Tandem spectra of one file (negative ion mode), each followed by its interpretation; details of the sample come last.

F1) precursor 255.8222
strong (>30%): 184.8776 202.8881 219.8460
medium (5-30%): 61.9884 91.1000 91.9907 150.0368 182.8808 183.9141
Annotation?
Reads as inorganic or metal-containing ion. Retention 1691 s. Collision energy 53.

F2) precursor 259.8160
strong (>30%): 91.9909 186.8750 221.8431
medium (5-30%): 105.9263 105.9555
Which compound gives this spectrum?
Reads as inorganic or metal-containing ion. Retention 1692 s. Collision energy 53.

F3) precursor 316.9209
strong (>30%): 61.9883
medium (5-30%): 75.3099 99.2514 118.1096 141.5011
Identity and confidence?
Ion formula probably C7H8ClO6P2S-. This scan alone may not settle the call. Much of the strong signal is not assigned to this ion. Retention 1695 s. Collision energy 53.

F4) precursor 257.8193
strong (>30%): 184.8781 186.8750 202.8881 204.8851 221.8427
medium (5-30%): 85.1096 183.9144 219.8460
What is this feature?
Reads as inorganic or metal-containing ion. Retention 1698 s. Collision energy 53.

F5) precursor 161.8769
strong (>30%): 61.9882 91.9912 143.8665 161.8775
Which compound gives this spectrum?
Reads as inorganic or metal-containing ion. This scan alone may not settle the call. Retention 1698 s. Collision energy 53.

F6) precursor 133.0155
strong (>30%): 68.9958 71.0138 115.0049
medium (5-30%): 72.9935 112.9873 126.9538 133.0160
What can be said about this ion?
Ion formula probably C5HN4O-. This scan alone may not settle the call. The spectrum may be mixed. Retention 1701 s. Collision energy 53.

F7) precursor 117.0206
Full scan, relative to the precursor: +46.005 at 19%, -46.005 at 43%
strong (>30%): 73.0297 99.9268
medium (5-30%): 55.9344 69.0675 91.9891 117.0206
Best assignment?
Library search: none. No confident formula. Precursor loses CO2 to 73.0297. By mass alone: 73.0297 C3H5O2-. Retention 1701 s. Collision energy 53.

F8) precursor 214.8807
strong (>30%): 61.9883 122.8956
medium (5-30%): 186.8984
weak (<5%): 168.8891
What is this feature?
Reads as inorganic or metal-containing ion. Retention 1704 s. Collision energy 53.

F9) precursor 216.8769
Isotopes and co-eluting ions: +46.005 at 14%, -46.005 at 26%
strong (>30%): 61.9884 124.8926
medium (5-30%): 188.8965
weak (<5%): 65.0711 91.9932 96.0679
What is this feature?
Reads as inorganic or metal-containing ion. Retention 1707 s. Collision energy 53.

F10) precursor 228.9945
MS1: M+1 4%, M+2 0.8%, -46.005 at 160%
strong (>30%): 68.9958 [CF3-] 112.9871
medium (5-30%): 182.9896 [C3HF6O2- (loss of CH2O2)]
Which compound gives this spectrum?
Ion formula probably C4H3F6O4-. Retention 1710 s. Collision energy 53.

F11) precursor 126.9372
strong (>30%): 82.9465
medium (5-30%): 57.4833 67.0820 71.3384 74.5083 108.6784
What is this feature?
Reads as inorganic or metal-containing ion. This scan alone may not settle the call. Retention 1711 s. Collision energy 53.

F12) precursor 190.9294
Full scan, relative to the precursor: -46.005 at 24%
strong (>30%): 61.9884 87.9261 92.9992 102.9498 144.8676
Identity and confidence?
Reads as inorganic or metal-containing ion. Retention 1711 s. Collision energy 53.

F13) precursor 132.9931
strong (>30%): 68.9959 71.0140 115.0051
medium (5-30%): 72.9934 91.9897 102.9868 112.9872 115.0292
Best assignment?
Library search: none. No confident formula. By mass alone: 71.0140 C3H3O2-. The spectrum may be mixed. Retention 1714 s. Collision energy 53.

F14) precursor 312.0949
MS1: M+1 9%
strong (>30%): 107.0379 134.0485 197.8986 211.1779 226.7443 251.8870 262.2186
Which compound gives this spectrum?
Tentatively Adenosine, Nc1ncnc2c1ncn2C1OC(CO)C(O)C1O or a related isomer (C10H13N5O4, [M+HCOO]-). Much of the strong signal is not assigned to this ion. Retention 1714 s. Collision energy 53.

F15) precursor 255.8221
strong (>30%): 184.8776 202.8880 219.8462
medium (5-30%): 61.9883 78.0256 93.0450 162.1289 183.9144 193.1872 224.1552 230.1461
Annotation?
Reads as inorganic or metal-containing ion. Retention 1717 s. Collision energy 53.

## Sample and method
Sample origin: Mus musculus
Mass spectrometer: Thermo Q Exactive Orbitrap
Material: duodenum intestinal content
Treatment: vehicle (saline)
Time: 4 h after injection
Sample: treatment group: Vehicle; chromatography: HILIC; Merck SeQuant ZIC-HILIC (150 x 2.1 mm, 5 µm); sample source: Intestinal content
Project: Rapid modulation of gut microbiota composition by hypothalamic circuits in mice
